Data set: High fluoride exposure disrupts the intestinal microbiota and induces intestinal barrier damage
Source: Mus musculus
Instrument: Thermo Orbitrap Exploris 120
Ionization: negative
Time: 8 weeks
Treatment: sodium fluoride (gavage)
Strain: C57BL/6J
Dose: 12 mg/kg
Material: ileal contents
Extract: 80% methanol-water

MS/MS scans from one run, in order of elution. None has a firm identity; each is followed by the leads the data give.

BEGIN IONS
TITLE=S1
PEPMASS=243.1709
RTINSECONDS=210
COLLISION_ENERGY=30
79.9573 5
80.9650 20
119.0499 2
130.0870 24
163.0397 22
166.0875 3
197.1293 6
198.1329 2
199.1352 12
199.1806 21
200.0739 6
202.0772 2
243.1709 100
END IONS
Ion C12H23N2O3-, likely [M-H]- of C12H24N2O3; structure open.

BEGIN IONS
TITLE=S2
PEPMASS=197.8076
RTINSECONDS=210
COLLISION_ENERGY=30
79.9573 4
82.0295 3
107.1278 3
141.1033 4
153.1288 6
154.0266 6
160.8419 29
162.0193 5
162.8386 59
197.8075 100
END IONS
Reads as inorganic or metal-containing ion. A better scan would help confirm this. Confidence 0.78.

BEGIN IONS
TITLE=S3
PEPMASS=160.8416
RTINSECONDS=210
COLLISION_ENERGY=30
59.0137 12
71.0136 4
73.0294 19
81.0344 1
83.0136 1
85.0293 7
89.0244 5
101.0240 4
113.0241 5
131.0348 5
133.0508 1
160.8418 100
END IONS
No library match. Formula: undetermined.

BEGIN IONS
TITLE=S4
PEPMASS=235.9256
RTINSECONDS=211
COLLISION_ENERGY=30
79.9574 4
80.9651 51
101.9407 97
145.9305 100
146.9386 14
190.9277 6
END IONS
Reads as inorganic or metal-containing ion. Confidence 0.80.

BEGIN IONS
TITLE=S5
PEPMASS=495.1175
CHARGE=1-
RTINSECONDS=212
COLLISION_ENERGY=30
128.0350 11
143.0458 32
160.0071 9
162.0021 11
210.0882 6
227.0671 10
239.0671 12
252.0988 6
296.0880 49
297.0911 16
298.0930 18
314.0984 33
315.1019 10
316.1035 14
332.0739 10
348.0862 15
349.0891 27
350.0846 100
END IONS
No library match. Formula: undetermined.

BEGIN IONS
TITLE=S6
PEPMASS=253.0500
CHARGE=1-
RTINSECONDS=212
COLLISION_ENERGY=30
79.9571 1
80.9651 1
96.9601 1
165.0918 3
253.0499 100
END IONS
Reads as inorganic or metal-containing ion. Confidence 0.80.

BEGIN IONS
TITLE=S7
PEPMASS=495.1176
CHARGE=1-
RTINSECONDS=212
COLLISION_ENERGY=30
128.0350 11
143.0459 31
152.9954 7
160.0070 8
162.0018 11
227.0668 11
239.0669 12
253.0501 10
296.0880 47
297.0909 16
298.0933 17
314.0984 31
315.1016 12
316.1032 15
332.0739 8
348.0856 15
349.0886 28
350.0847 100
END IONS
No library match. Formula: undetermined.

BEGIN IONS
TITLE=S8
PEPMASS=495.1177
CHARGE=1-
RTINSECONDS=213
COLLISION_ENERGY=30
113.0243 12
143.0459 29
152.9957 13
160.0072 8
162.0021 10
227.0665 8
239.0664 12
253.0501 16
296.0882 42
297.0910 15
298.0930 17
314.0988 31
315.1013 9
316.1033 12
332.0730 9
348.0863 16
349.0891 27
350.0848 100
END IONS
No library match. Formula: undetermined.

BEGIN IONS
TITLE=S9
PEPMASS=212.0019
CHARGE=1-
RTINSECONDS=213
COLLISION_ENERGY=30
79.9573 37
80.9651 43 HO3S-
132.0453 16 C8H6NO- loss of SO3
212.0020 100 C8H6NO4S- precursor
END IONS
Tentatively Indoxyl sulfate, O=S(=O)(O)Oc1c[nH]c2ccccc12 (C8H7NO4S, [M-H]-). Class: Organic sulfuric acids and derivatives. Confidence 0.65.
Ranked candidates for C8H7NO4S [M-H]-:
Indoxyl sulfate, O=S(=O)(O)Oc1c[nH]c2ccccc12 65%
O=S(=O)(O)Oc1ccc2[nH]ccc2c1 (in silico) 3%
something else 32%

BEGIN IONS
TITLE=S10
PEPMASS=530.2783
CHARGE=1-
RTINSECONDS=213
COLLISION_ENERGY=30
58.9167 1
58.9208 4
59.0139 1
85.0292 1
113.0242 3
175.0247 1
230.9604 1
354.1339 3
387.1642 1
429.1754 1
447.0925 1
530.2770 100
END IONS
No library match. Formula: undetermined.

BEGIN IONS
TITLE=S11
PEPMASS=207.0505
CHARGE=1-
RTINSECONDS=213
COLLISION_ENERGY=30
59.0137 13 C2H3O2-
73.0293 31 C3H5O2-
74.0792 6
79.9574 16
80.9652 20
82.9610 8
89.0241 8 C3H5O3-
101.9409 14
117.9361 12
127.8701 8
131.0338 6 C5H7O4- loss of C2H4O3
133.0509 9 C5H9O4- loss of C2H2O3
145.9303 13
161.0452 100 C6H9O5- loss of CH2O2
162.9829 14
163.0583 12
END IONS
Ion formula C7H11O7-; adduct and structure open. A better scan would help confirm this. Confidence 0.97.

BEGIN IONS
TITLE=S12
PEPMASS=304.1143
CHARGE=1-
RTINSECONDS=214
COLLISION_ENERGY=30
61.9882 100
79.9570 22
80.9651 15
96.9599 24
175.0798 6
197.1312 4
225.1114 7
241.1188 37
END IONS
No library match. Ranked ion formulas (unconfirmed): C11H18N3O7-, score 0.35.

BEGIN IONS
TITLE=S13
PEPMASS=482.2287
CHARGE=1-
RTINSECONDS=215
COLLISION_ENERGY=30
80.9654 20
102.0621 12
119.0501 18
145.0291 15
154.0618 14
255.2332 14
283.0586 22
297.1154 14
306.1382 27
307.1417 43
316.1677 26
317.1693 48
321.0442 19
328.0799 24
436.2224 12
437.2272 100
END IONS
Ion formula probably C26H32N3O6-.

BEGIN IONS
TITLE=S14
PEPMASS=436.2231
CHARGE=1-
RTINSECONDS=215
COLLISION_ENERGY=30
86.0246 22 C3H4NO2-
119.0501 11 C8H7O-
120.0122 42
120.0535 5
126.0556 4 C6H8NO2-
128.0350 11 C5H6NO3-
153.0664 10 C7H9N2O2-
170.0455 28 C7H8NO4-
195.0772 8 C9H11N2O3-
213.0876 100 C9H13N2O4-
214.0906 5
257.0774 39
273.0545 24
291.0648 77 C18H11O4-
292.0671 6
316.1660 5 C17H22N3O3-
317.1689 13
318.1716 13
END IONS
[M-H]- of C25H31N3O4; a weak lead is Dicoumaroyl Spermidine, O=C(C=Cc1ccc(O)cc1)NCCCCNCCCNC(=O)C=Cc1ccc(O)cc1 or something close to it. This ion alone may not settle the call. Confidence 0.70.

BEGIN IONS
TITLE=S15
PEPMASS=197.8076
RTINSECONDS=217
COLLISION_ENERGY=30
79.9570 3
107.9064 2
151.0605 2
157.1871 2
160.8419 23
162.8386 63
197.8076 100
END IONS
Reads as inorganic or metal-containing ion. A better scan would help confirm this. Confidence 0.77.
